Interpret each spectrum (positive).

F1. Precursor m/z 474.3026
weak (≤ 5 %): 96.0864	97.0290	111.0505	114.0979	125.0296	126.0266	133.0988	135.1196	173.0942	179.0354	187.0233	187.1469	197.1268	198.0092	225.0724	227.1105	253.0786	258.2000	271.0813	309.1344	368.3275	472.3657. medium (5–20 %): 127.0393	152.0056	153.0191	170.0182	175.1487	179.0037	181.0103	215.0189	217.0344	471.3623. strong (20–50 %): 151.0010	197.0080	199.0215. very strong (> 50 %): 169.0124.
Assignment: Best ion formula, uncertain: C24H44NO8+. A better scan would help confirm this. Retention 518 s.
Annotated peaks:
127.0393 C6H7O3+
169.0124 C7H5O5+
187.1469 C14H19+
197.0080 C8H5O6+
215.0189 C8H7O7+
217.0344 C8H9O7+

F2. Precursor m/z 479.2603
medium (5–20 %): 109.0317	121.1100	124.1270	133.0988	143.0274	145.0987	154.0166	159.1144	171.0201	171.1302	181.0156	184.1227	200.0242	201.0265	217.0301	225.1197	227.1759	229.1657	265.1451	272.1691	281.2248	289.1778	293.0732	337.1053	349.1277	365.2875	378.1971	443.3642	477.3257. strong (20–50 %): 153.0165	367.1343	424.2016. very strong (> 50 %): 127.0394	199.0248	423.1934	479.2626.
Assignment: Best ion formula, uncertain: C24H40NaO8+. Retention 518 s.

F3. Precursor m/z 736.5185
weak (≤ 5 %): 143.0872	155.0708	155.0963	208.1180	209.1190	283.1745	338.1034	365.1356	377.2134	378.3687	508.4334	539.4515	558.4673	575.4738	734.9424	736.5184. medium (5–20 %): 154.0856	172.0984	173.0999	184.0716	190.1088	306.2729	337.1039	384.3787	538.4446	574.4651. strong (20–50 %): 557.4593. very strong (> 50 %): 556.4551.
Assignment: Likely formula C38H73NO12 ([M+H]+, ion C38H74NO12+). Retention 519 s.
Structure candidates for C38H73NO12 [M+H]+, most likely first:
CCCCCCCCCCCCCCCCCCCCCCC(O)C(=O)NC(COC1OC(CO)C(O)C(O)C1O)C(O)C(O)CCCC(=O)O (in silico) 0.13
other 0.87
Annotated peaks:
154.0856 C8H12NO2+
184.0716 C9H12O4+•
538.4446 C32H60NO5+
556.4551 C32H62NO6+
574.4651 C32H64NO7+
736.5184 C38H74NO12+ (precursor)

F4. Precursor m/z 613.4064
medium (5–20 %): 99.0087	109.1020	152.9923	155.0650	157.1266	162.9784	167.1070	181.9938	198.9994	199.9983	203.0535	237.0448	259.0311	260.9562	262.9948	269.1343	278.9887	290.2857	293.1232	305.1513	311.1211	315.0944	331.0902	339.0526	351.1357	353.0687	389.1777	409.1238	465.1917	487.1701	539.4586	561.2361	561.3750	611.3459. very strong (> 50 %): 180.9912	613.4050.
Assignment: Best ion formula, uncertain: C35H58NaO7+. This ion alone may not settle the call. Retention 519 s.

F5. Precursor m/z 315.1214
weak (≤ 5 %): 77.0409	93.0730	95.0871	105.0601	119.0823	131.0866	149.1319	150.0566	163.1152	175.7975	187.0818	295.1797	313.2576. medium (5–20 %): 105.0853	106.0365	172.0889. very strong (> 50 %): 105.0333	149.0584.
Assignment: [M+H]+ of C18H18O5; best candidate, uncertain: Diethylene glycol dibenzoate, O=C(OCCOCCOC(=O)c1ccccc1)c1ccccc1. Likely class: Benzene and substituted derivatives. A better scan would help confirm this. Retention 520 s.
Structure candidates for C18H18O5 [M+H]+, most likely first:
Diethylene glycol dibenzoate, O=C(OCCOCCOC(=O)c1ccccc1)c1ccccc1 0.68
other 0.32
Annotated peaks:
105.0333 C7H5O+
149.0584 C9H9O2+

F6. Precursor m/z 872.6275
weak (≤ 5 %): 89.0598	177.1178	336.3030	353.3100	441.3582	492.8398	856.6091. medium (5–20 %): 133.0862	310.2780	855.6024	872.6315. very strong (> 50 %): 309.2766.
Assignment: Likely formula C44H86O15 ([M+NH4]+, ion C44H90NO15+). A better scan would help confirm this. Retention 520 s.
Structure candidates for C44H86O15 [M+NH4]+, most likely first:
CCCCCCCCC=CCCCCCCCC(=O)OCCOCCOCCOCCOCCOCCOCCOCCOCCOCCOCCOCCOCCO (in silico) 0.14
other 0.86
Annotated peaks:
133.0862 C6H13O3+
309.2766 C20H37O2+
855.6024 C44H87O15+ (loss of NH3)
872.6315 C44H90NO15+ (precursor)

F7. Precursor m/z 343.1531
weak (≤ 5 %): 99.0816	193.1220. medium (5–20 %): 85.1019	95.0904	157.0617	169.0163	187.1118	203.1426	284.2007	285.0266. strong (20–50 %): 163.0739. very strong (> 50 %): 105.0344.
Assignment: [M+H]+ of C20H22O5; best candidate, uncertain: Di(propylene glycol) dibenzoate, CC(COCC(C)OC(=O)c1ccccc1)OC(=O)c1ccccc1. Retention 521 s.

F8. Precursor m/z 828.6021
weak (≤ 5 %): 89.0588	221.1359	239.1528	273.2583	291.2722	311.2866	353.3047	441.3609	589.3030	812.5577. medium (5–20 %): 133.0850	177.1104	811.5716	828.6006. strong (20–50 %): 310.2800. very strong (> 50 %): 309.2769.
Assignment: Tentatively CCCCCCCCC=CCCCCCCCC(=O)OCCOCCOCCOCCOCCOCCOCCOCCOCCOCCOCCOCCO or a related isomer (C42H82O14, [M+NH4]+). Retention 521 s.
Structure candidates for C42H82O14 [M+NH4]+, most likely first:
CCCCCCCCC=CCCCCCCCC(=O)OCCOCCOCCOCCOCCOCCOCCOCCOCCOCCOCCOCCO 0.55
CCCCCCCCC=CCCCCCCCC(=O)C(O)COCCOCCOCCOCCOCCOCCOCCOCCOCCOCCOCCO 0.05
other 0.40
Annotated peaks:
133.0850 C6H13O3+
309.2769 C20H37O2+
811.5716 C42H83O14+ (loss of NH3)
828.6006 C42H86NO14+ (precursor)

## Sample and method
Source: Homo sapiens
Instrument: maXis
Study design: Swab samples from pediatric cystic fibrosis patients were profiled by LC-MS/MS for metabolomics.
Method: maXis LC-MS/MS
Clinical group: pediatric cystic fibrosis
Data set: Pediatric CF samples
Accession: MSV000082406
